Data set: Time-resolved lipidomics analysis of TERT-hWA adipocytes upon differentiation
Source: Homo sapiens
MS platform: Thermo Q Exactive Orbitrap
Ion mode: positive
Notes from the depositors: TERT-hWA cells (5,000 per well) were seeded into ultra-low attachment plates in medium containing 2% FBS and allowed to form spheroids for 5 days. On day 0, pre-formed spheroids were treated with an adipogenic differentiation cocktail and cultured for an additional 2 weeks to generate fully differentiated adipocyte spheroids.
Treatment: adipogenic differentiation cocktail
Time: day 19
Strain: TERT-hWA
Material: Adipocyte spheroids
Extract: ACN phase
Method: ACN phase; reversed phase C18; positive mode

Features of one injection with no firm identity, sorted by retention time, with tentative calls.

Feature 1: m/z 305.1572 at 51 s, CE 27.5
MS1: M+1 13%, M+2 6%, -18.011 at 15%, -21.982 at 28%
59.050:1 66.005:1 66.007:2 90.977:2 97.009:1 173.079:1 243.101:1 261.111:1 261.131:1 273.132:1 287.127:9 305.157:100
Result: Composition C12H26NaO7+; not identified further.

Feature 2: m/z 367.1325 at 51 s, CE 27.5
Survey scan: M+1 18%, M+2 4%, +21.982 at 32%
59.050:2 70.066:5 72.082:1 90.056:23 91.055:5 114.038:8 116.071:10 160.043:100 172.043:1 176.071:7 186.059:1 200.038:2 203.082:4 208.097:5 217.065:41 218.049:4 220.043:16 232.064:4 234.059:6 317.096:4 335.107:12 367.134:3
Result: [M+H]+ of C17H22N2O5S, probably COC(=O)C(NC(=O)Cc1ccccc1)C1NC(C(=O)O)C(C)(C)S1. Class: Carboxylic acids and derivatives. Estimated probability 0.72.
Candidates for C17H22N2O5S [M+H]+, with the chance of each: COC(=O)C(NC(=O)Cc1ccccc1)C1NC(C(=O)O)C(C)(C)S1 (0.72); something else (0.28)
Peak formulas, by exact mass: 70.066 = C4H8N+; 90.056 = C3H8NO2+; 91.055 = C7H7+ benzyl/tropylium; 114.038 = C5H8NS+; 116.071 = C5H10NO2+; 160.043 = C6H10NO2S+ (piece *C1NC(C(=O)O)C(C)(C)S1); 176.071 = C10H10NO2+ loss of C7H13NO3S; 208.097 = C11H14NO3+ (piece *C(NC(=O)Cc1ccccc1)C(=O)OC); 218.049 = C8H12NO4S+ loss of C9H11NO; 220.043 = C11H10NO2S+ loss of C6H13NO3; 234.059 = C12H12NO2S+ loss of C5H11NO3; 317.096 = C16H17N2O3S+ loss of CH6O2; 335.107 = C16H19N2O4S+ loss of CH4O; 367.134 = C17H23N2O5S+ (precursor)

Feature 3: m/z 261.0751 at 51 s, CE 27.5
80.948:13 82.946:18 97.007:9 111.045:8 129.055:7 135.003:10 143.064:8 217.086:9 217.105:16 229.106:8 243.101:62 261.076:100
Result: Fragments with one fitting formula: 129.055 C6H9O3+, 111.045 C6H7O2+. The spectrum may be mixed.

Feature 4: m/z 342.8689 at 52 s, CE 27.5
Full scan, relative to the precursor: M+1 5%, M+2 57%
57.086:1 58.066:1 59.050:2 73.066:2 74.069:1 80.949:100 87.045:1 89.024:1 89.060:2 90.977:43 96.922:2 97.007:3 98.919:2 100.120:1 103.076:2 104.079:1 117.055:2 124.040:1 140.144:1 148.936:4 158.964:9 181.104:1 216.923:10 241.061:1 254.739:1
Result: Reads as inorganic or metal-containing ion. Estimated probability 0.80.

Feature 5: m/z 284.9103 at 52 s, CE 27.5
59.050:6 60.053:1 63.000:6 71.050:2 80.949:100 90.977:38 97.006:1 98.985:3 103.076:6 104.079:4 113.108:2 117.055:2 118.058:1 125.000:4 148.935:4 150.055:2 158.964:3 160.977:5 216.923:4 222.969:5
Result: Reads as inorganic or metal-containing ion. This scan alone may not settle the call. Estimated probability 0.78. The spectrum may be mixed.

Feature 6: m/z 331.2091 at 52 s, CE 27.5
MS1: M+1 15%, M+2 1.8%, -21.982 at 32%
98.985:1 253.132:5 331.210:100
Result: Composition C15H32NaO6+; not identified further. This ion alone may not settle the call.

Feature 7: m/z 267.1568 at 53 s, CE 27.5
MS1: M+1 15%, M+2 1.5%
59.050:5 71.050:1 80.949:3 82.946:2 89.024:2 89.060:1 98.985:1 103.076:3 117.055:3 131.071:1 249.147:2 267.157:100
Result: [M+Na]+ of C13H24O4; a weak lead is Brassylic acid, O=C(O)CCCCCCCCCCCC(=O)O or something close to it. Estimated probability 0.65.
Candidates for C13H24O4 [M+Na]+, with the chance of each: Brassylic acid, O=C(O)CCCCCCCCCCCC(=O)O (0.65); something else (0.35)
Peak formulas, by exact mass: 59.050 = C3H7O+; 71.050 = C4H7O+ loss of C9H17NaO3; 89.024 = C3H5O3+ loss of C10H19NaO; 89.060 = C4H9O2+ loss of C9H15NaO2; 103.076 = C5H11O2+ loss of C8H13NaO2; 117.055 = C5H9O3+ loss of C8H15NaO; 131.071 = C6H11O3+ loss of C7H13NaO; 249.147 = C13H22NaO3+ loss of H2O; 267.157 = C13H24NaO4+ (precursor)

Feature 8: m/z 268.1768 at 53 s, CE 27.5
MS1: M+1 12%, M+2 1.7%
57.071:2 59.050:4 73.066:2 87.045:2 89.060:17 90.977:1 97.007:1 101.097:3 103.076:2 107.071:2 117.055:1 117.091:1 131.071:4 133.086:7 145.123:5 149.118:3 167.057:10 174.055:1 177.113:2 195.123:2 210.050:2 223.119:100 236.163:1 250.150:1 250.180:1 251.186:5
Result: Ion formula probably C11H26NO6+. This scan alone may not settle the call.
